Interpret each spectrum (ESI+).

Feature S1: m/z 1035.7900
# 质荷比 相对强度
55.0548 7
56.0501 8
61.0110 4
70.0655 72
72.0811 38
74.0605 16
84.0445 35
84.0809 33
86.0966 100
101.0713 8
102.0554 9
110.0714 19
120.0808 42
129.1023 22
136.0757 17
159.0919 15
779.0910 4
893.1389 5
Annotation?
Fragments with one fitting formula: 159.0919 C10H11N2+, 136.0757 C8H10NO+, 129.1023 C6H13N2O+, 120.0808 C8H10N+, 110.0714 C5H8N3+, 102.0554 C4H8NO2+, 101.0713 C4H9N2O+, 86.0966 C5H12N+, 84.0809 C5H10N+, 84.0445 C4H6NO+, 74.0605 C3H8NO+, 72.0811 C4H10N+, 70.0655 C4H8N+, 56.0501 C3H6N+, 55.0548 C4H7+. Commonly read as 159.0919 (tryptophan immonium), 136.0757 (tyrosine immonium), 120.0808 (phenylalanine immonium), though other structures fit. It comes off at 4.9 min.

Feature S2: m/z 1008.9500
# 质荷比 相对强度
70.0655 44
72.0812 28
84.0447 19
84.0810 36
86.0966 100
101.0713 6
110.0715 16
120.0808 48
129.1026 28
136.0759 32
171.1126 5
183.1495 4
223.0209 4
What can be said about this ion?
Fragments with one fitting formula: 136.0759 C8H10NO+, 129.1026 C6H13N2O+, 120.0808 C8H10N+, 110.0715 C5H8N3+, 101.0713 C4H9N2O+, 86.0966 C5H12N+, 84.0810 C5H10N+, 84.0447 C4H6NO+, 72.0812 C4H10N+, 70.0655 C4H8N+. Commonly read as 136.0759 (tyrosine immonium), 120.0808 (phenylalanine immonium), 110.0715 (histidine immonium), though other structures fit. It comes off at 5.0 min.

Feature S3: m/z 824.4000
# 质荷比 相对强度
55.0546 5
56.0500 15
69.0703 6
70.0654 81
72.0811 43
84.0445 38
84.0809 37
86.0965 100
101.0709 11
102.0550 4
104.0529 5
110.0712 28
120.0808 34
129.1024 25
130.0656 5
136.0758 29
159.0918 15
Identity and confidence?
Fragments with one fitting formula: 159.0918 C10H11N2+, 136.0758 C8H10NO+, 129.1024 C6H13N2O+, 120.0808 C8H10N+, 110.0712 C5H8N3+, 101.0709 C4H9N2O+, 86.0965 C5H12N+, 84.0809 C5H10N+, 84.0445 C4H6NO+, 72.0811 C4H10N+, 70.0654 C4H8N+, 69.0703 C5H9+, 56.0500 C3H6N+. Commonly read as 136.0758 (tyrosine immonium), 120.0808 (phenylalanine immonium), 110.0712 (histidine immonium), though other structures fit. It comes off at 5.0 min.

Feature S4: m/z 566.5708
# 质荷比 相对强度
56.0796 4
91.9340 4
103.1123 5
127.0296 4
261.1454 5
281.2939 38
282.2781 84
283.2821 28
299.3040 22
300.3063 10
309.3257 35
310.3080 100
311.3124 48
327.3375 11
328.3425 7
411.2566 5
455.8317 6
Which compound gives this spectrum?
The ion is C36H73N2O2+. What was isolated is the M+1 isotope of that ion. It comes off at 10.1 min.

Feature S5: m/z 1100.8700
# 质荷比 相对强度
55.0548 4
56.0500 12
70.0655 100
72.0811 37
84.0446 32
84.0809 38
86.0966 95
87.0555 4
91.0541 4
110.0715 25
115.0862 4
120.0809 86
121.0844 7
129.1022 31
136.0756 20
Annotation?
Fragments with one fitting formula: 136.0756 C8H10NO+, 129.1022 C6H13N2O+, 120.0809 C8H10N+, 110.0715 C5H8N3+, 86.0966 C5H12N+, 84.0809 C5H10N+, 84.0446 C4H6NO+, 72.0811 C4H10N+, 70.0655 C4H8N+, 56.0500 C3H6N+. Commonly read as 136.0756 (tyrosine immonium), 120.0809 (phenylalanine immonium), 110.0715 (histidine immonium), though other structures fit. It comes off at 4.8 min.

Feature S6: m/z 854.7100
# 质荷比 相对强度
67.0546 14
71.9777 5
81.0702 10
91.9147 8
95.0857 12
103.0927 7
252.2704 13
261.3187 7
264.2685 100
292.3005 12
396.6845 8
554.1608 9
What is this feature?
Tentative composition C50H96NO9+. It comes off at 9.6 min.
Fragment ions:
m/z 292.3005 C20H38N+
m/z 264.2685 C18H34N+
m/z 95.0857 C7H11+
m/z 81.0702 C6H9+
m/z 67.0546 C5H7+

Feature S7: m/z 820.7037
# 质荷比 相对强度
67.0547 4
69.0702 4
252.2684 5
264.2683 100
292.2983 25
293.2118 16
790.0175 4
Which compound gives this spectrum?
Tentatively the lipid HexCer 44:2;O2 (C50H95NO8, [M+H-H2O]+). It comes off at 10.0 min.
Fragment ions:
m/z 293.2118 C18H29O3+
m/z 264.2683 C18H34N+
m/z 252.2684 C17H34N+
m/z 69.0702 C5H9+
m/z 67.0547 C5H7+

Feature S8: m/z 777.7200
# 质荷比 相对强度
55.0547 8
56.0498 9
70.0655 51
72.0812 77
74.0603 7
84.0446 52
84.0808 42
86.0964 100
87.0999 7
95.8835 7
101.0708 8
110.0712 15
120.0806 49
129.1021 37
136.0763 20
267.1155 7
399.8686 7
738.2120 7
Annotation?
Fragments with one fitting formula: 136.0763 C8H10NO+, 129.1021 C6H13N2O+, 120.0806 C8H10N+, 110.0712 C5H8N3+, 101.0708 C4H9N2O+, 86.0964 C5H12N+, 84.0808 C5H10N+, 84.0446 C4H6NO+, 74.0603 C3H8NO+, 72.0812 C4H10N+, 70.0655 C4H8N+, 56.0498 C3H6N+, 55.0547 C4H7+. Commonly read as 136.0763 (tyrosine immonium), 120.0806 (phenylalanine immonium), 86.0964 (leucine or isoleucine immonium), though other structures fit. It comes off at 5.1 min.

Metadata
Organism: Mus musculus
MS platform: Q Exactive
Preparation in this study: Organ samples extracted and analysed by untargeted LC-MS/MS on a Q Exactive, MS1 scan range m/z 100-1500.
Material: lung
Sex: female
Dataset: ABX 3D Mouse Plates 22-28
